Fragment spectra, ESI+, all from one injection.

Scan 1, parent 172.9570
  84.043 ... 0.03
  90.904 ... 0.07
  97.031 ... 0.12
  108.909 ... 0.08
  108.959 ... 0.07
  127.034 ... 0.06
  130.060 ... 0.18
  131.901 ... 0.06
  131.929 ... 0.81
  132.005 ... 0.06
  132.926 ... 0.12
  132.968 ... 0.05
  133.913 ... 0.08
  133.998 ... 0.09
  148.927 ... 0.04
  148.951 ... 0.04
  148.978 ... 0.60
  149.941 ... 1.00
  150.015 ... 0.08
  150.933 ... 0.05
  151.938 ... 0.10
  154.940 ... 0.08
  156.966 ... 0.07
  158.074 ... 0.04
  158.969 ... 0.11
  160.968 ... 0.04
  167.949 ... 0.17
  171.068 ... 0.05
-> Likely inorganic or metal-containing ion. A better scan would help confirm this. (p = 0.78). RT 11.5 min.

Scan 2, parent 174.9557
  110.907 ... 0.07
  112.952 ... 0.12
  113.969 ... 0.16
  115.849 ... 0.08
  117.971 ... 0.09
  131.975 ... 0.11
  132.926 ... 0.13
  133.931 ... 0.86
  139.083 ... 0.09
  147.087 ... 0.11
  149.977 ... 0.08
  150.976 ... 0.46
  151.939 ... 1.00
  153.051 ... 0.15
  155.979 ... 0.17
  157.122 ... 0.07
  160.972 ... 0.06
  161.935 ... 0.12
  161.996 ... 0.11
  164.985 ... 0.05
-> Likely inorganic or metal-containing ion. A better scan would help confirm this. (p = 0.78). RT 11.6 min.

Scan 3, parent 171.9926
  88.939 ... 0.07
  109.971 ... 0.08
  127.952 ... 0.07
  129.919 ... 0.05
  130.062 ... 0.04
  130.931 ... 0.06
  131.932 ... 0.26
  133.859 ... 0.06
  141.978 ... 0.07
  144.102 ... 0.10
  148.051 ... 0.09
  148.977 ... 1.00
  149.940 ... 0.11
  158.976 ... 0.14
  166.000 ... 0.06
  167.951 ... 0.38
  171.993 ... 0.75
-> Likely inorganic or metal-containing ion. A better scan would help confirm this. (p = 0.78). RT 11.8 min.

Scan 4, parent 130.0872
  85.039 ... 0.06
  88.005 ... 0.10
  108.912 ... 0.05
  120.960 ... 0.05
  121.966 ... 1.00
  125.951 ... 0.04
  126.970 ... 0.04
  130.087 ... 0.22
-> Best ion formula, uncertain: C6H12NO2+. Some main peaks are unassigned, so the spectrum may be mixed. RT 12.0 min.

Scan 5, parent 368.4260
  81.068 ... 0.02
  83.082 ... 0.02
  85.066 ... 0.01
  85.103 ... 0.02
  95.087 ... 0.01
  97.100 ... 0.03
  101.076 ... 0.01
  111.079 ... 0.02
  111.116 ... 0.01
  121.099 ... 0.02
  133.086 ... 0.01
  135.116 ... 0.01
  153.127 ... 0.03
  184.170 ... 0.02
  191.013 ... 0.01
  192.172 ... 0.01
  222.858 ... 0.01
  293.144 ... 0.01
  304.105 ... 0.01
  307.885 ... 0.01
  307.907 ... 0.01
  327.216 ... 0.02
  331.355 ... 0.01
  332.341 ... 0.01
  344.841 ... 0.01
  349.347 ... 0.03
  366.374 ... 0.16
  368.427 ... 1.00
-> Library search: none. No confident formula. RT 12.2 min.

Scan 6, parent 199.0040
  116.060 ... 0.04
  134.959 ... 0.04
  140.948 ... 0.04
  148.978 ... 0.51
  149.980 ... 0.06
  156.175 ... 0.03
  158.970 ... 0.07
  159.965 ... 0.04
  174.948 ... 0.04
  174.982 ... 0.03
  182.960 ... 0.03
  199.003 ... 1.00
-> Likely inorganic or metal-containing ion. (p = 0.80). RT 12.3 min.

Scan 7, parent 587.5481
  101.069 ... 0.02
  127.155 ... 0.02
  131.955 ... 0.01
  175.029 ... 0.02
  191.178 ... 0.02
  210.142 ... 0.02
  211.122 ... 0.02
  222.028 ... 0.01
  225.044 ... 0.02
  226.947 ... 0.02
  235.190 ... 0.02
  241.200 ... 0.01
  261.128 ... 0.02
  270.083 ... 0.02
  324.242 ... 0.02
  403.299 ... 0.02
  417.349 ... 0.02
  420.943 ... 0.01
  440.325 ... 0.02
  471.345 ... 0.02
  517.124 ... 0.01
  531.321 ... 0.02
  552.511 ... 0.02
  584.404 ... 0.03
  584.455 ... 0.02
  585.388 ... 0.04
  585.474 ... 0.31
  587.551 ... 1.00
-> Composition C36H72N2NaO2+; not identified further. This ion alone may not settle the call. RT 12.5 min.

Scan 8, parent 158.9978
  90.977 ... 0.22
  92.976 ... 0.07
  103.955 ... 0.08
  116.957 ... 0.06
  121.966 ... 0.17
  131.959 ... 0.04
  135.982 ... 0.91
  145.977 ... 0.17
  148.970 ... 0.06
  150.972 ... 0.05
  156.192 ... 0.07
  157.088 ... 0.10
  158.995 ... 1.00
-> Likely inorganic or metal-containing ion. (p = 0.80). RT 12.5 min.

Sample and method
Acquired on: maXis
Run type: blank
Data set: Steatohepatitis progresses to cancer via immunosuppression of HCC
